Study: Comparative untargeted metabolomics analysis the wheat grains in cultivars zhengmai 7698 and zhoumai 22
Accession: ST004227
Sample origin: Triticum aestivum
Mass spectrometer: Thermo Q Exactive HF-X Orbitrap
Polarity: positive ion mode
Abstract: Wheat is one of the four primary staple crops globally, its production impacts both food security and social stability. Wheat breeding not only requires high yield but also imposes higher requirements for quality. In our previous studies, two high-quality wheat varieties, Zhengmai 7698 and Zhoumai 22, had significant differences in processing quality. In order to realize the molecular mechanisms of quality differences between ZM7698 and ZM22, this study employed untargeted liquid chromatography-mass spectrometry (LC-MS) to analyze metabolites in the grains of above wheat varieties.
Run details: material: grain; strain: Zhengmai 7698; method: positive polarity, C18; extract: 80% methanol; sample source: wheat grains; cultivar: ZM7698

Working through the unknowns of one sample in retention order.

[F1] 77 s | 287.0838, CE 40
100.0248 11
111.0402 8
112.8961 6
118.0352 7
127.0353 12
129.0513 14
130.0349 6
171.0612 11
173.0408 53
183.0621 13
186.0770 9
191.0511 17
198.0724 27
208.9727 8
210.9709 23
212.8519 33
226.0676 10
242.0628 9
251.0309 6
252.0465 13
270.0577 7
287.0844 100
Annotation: Precursor loses NH3 to 270.0577, H2O + NH3 to 252.0465, CH3NO to 242.0628. Formula: undetermined. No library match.

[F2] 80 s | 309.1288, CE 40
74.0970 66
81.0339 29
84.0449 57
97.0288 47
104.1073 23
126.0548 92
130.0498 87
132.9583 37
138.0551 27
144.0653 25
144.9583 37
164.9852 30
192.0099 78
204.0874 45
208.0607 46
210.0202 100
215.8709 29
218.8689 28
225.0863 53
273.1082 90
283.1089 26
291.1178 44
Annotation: Composition C11H21N2O8+; not identified further. Estimated probability 0.95.
Structure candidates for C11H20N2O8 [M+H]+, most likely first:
- Tn Antigen, CC(=O)NC1C(OCC(N)C(=O)O)OC(CO)C(O)C1O (11%)
- CC(=O)NC(C=O)C(OC(=O)C(N)CO)C(O)C(O)CO (5%)
- NC(CCC(=O)NC1C(O)OC(CO)C(O)C1O)C(=O)O (in silico) (5%)
- not listed (79%)
Peaks:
- 74.0970 = C4H12N+
- 81.0339 = C5H5O+
- 84.0449 = C4H6NO+
- 97.0288 = C5H5O2+
- 104.1073 = C5H14NO+
- 126.0548 = C6H8NO2+
- 130.0498 = C5H8NO3+
- 138.0551 = C7H8NO2+
- 144.0653 = C6H10NO3+
- 204.0874 = C8H14NO5+
- 208.0607 = C10H10NO4+
- 273.1082 = C11H17N2O6+ loss of 2 H2O

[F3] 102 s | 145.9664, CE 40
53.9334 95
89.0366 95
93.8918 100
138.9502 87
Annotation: Likely inorganic or metal-containing ion. Estimated probability 0.65. The spectrum may be mixed.
